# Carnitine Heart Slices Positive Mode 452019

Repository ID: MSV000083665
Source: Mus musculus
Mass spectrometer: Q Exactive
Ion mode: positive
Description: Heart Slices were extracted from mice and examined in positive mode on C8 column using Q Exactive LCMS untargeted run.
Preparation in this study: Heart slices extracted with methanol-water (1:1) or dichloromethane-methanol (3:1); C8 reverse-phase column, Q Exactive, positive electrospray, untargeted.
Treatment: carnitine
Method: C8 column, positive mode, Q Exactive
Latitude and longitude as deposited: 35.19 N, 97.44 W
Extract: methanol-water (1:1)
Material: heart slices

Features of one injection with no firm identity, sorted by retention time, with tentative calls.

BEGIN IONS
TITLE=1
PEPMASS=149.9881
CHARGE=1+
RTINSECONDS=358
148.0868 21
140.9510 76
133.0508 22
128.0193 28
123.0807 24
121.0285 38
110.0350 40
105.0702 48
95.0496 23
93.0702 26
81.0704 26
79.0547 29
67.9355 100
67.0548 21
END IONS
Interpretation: Likely inorganic or metal-containing ion. A better scan would help confirm this.

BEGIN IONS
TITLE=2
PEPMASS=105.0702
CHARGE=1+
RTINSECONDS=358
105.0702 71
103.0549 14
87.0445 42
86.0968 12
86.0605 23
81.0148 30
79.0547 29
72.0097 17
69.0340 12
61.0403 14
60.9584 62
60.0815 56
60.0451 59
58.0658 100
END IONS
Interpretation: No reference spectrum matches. No confident formula. Low-mass fragments fit 103.0549 C8H7+, 79.0547 C6H7+.

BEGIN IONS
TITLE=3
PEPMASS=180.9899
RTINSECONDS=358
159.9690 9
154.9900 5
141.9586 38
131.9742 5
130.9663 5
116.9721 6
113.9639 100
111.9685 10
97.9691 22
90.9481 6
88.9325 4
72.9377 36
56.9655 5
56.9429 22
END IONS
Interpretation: Likely inorganic or metal-containing ion.

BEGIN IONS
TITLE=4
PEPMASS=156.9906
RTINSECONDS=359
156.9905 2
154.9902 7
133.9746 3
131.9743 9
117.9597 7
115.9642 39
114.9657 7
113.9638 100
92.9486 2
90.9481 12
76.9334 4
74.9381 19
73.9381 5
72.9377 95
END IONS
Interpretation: Likely inorganic or metal-containing ion.

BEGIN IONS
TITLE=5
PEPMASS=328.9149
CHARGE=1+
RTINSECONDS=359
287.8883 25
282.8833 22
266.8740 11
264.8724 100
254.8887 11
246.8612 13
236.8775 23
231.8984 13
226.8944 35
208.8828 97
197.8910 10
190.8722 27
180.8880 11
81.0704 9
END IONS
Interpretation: Likely inorganic or metal-containing ion.

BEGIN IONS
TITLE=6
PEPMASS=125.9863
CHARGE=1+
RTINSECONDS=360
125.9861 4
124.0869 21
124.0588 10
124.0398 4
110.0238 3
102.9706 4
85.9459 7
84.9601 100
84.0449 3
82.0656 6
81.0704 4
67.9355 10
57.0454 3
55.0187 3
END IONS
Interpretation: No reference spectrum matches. No confident formula.

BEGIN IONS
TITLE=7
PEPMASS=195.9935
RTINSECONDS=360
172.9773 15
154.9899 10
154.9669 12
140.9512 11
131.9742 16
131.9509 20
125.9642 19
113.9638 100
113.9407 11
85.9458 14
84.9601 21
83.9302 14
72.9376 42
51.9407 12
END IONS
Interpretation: Likely inorganic or metal-containing ion.

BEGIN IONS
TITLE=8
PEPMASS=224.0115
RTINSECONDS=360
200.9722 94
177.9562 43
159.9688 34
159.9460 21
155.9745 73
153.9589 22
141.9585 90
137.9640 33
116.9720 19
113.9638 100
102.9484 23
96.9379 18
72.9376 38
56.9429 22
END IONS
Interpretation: Likely inorganic or metal-containing ion.

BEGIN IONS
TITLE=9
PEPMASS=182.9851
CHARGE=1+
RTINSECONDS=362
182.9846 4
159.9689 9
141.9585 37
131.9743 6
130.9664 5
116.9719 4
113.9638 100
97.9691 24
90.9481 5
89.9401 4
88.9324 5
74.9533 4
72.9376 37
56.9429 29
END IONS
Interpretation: Likely inorganic or metal-containing ion.

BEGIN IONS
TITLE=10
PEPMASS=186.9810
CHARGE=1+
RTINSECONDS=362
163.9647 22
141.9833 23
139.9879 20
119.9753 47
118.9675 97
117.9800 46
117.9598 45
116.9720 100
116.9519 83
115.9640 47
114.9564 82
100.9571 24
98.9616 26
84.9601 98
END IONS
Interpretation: Likely inorganic or metal-containing ion.

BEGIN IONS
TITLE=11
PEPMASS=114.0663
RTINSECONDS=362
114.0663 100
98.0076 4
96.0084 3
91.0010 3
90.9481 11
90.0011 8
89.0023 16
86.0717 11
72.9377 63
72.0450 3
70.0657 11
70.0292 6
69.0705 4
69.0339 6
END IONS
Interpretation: Main product ions: 86.0717 C3H8N3+, 70.0292 C3H4NO+. Ion formula probably C4H8N3O+.

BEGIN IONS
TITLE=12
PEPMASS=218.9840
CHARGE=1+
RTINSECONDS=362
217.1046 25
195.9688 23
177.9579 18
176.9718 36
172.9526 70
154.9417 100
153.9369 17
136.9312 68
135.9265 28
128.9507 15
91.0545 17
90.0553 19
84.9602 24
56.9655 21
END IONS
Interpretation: Likely inorganic or metal-containing ion. A better scan would help confirm this.

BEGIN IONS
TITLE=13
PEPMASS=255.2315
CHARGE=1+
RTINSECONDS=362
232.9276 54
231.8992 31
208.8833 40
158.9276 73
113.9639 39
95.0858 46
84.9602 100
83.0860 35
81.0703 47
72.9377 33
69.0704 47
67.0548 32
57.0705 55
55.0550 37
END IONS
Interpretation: Ion formula C16H31O2+; adduct and structure open. A better scan would help confirm this. Much of the strong signal is not assigned to this ion.

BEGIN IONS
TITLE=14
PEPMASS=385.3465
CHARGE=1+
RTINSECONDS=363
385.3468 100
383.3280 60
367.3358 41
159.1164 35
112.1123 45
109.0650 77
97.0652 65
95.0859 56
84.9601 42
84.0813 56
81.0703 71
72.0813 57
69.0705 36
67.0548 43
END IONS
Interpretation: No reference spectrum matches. No confident formula. Low-mass fragments fit 112.1123 C7H14N+, 109.0650 C7H9O+, 97.0652 C6H9O+, 95.0859 C7H11+, 84.0813 C5H10N+, 81.0703 C6H9+, 72.0813 C4H10N+, 67.0548 C5H7+. Commonly read as 84.0813 (lysine or pipecolate immonium), though other structures fit.

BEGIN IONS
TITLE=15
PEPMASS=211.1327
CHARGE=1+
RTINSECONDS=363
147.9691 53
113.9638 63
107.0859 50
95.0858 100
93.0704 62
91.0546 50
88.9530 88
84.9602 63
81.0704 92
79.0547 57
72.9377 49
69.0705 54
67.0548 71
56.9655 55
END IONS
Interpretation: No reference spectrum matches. No confident formula. Low-mass fragments fit 107.0859 C8H11+, 95.0858 C7H11+, 93.0704 C7H9+, 91.0546 C7H7+, 81.0704 C6H9+, 79.0547 C6H7+, 69.0705 C5H9+, 67.0548 C5H7+. Commonly read as 91.0546 (benzyl or tropylium), though other structures fit.

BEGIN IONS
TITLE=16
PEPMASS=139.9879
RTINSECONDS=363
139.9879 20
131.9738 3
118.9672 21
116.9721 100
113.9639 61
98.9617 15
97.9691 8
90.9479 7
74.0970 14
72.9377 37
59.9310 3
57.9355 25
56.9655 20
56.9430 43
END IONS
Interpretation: Likely inorganic or metal-containing ion.

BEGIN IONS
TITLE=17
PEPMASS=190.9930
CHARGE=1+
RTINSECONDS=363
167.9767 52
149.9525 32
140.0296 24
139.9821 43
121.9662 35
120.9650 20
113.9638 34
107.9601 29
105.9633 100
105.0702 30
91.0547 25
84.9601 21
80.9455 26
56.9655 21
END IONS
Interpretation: Likely inorganic or metal-containing ion.

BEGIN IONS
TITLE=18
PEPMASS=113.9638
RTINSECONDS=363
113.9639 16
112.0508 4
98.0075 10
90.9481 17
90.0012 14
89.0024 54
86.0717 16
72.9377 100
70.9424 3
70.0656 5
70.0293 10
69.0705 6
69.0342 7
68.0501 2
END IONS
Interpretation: Likely inorganic or metal-containing ion. A better scan would help confirm this.

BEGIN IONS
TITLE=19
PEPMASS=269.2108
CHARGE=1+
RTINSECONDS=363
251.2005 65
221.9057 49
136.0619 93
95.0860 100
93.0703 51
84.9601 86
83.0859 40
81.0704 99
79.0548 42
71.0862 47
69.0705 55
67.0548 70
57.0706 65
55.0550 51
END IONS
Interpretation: Peaks explained: 95.0860 C7H11+, 81.0704 C6H9+, 67.0548 C5H7+, 57.0706 C4H9+. Ion formula probably C16H29O3+.

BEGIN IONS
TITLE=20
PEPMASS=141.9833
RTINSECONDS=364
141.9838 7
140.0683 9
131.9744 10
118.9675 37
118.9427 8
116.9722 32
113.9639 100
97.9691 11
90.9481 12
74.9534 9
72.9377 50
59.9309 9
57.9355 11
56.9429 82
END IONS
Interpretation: Likely inorganic or metal-containing ion.

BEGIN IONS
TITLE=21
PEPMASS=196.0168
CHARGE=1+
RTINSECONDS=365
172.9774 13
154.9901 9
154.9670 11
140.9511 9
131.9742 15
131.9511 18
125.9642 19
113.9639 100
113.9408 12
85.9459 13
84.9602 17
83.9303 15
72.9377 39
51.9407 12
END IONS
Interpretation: Likely inorganic or metal-containing ion.

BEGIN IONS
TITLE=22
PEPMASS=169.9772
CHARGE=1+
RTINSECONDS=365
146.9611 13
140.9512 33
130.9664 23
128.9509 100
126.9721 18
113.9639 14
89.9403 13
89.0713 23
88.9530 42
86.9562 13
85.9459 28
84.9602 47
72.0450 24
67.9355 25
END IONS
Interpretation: Likely inorganic or metal-containing ion.

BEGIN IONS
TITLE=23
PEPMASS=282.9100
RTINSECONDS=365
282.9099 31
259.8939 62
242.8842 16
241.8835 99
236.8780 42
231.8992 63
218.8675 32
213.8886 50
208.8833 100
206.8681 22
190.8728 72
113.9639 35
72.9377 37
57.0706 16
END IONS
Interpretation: Likely inorganic or metal-containing ion.

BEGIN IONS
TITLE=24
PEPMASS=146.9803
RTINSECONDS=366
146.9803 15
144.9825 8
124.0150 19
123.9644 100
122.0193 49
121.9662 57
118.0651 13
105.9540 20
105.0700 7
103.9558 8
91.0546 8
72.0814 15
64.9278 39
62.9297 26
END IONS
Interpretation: Likely inorganic or metal-containing ion. A better scan would help confirm this.

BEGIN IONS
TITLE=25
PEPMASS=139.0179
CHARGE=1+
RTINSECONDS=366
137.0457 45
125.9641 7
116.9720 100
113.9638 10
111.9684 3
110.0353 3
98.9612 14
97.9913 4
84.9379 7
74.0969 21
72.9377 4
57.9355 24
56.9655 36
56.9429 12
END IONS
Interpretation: Likely inorganic or metal-containing ion.

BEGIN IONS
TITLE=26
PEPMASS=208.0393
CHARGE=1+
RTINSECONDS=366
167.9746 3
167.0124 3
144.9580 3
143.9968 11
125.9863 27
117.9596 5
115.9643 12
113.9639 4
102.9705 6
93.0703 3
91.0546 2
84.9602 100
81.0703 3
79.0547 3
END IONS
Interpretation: Likely inorganic or metal-containing ion.

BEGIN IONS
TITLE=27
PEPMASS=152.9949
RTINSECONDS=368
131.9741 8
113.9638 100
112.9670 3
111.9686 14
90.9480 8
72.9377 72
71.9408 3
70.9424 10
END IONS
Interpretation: Likely inorganic or metal-containing ion.

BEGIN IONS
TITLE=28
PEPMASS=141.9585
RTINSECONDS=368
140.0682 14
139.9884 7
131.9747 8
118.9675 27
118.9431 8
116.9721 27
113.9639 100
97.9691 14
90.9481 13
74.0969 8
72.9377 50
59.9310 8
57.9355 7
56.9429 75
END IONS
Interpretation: Likely inorganic or metal-containing ion.

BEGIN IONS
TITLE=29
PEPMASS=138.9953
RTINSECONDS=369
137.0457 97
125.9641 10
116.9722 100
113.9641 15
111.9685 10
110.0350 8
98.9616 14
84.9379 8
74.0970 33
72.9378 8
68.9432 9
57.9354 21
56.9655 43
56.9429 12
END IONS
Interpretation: Likely inorganic or metal-containing ion. A better scan would help confirm this.
